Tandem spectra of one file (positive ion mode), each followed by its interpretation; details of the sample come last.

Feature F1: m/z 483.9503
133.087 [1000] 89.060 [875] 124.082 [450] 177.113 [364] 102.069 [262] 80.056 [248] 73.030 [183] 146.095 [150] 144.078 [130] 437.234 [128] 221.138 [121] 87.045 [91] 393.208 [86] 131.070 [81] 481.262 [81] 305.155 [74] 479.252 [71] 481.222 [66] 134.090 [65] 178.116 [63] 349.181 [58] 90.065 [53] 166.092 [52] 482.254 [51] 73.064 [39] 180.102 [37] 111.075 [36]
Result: Small ions: 89.060 C4H9O2+, 87.045 C4H7O2+, 73.030 C3H5O2+. Retention time: 4.3 min.

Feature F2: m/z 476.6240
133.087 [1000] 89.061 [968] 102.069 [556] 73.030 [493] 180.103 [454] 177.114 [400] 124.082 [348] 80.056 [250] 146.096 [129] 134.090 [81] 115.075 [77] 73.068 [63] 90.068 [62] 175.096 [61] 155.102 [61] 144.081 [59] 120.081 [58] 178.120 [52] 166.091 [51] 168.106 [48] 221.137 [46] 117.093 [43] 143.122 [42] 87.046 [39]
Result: Small ions: 89.061 C4H9O2+, 73.030 C3H5O2+. Retention time: 4.3 min.

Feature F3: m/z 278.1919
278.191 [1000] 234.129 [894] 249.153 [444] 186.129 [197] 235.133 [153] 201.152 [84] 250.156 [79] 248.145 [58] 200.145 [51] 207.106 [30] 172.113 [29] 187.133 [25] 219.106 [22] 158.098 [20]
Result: Ranked ion formulas (unconfirmed): C20H24N+ (score 0.90, explains 74%). If right, neutral C20H23N, [M+H]+. If C20H24N+: fragments: 248.145 C18H18N+, 234.129 C17H16N+, 200.145 C14H18N+, 186.129 C13H16N+. Retention time: 4.2 min.

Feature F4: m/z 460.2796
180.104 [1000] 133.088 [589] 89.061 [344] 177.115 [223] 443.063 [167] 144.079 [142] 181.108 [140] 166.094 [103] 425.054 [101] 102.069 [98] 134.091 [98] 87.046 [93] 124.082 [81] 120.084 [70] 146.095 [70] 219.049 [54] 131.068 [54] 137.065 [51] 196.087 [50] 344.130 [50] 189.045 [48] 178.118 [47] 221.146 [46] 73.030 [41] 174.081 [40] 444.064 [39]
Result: Best ion formula, uncertain: C19H42NO11+. A better scan would help confirm this. Retention time: 4.2 min.
Peaks: 180.104 C10H14NO2+ | 177.115 C8H17O4+ | 89.061 C4H9O2+ | 87.046 C4H7O2+ | 73.030 C3H5O2+

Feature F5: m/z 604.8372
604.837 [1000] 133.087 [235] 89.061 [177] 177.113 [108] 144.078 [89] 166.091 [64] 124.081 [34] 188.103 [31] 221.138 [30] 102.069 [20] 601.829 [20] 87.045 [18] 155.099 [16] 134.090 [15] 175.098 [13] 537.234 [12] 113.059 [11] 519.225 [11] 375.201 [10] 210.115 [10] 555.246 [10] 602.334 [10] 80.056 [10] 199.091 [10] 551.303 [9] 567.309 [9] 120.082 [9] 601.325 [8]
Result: Small ions: 89.061 C4H9O2+, 87.045 C4H7O2+. Retention time: 4.1 min.

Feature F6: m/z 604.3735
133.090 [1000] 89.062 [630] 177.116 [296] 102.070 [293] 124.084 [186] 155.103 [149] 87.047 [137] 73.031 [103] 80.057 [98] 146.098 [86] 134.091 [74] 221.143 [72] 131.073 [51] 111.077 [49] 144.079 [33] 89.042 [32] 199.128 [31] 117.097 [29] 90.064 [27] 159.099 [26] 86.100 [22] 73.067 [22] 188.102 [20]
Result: Small ions: 146.098 C10H12N+, 89.062 C4H9O2+. Retention time: 4.1 min.

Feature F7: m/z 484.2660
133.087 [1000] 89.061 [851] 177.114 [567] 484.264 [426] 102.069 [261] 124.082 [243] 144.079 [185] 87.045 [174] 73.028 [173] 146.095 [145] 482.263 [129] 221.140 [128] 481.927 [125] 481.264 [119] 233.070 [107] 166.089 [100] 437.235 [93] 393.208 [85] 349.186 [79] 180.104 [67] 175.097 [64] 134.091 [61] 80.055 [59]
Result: Small ions: 89.061 C4H9O2+, 87.045 C4H7O2+, 73.028 C3H5O2+. Ranked ion formulas (unconfirmed): C21H43NO9P+ (score 0.12, explains 82%). Retention time: 4.3 min.

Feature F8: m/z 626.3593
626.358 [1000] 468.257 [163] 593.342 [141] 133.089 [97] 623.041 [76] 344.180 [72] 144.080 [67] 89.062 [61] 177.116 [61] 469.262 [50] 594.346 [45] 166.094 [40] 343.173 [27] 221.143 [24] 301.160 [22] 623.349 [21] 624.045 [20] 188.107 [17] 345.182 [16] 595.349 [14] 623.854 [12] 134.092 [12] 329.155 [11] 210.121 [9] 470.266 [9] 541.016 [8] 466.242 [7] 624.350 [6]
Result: Best ion formula, uncertain: C34H49N4O7+. The selected precursor is its M+1 isotope peak. Retention time: 4.1 min.

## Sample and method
Organism: Homo sapiens
MS platform: maXis
Preparation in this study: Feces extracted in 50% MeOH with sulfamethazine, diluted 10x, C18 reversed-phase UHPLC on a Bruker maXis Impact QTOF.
Extract: 50% methanol
Material: feces
Treatment: no buffer
Clinical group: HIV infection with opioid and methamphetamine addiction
Method: C18 RP-UHPLC, Bruker maXis Impact
Data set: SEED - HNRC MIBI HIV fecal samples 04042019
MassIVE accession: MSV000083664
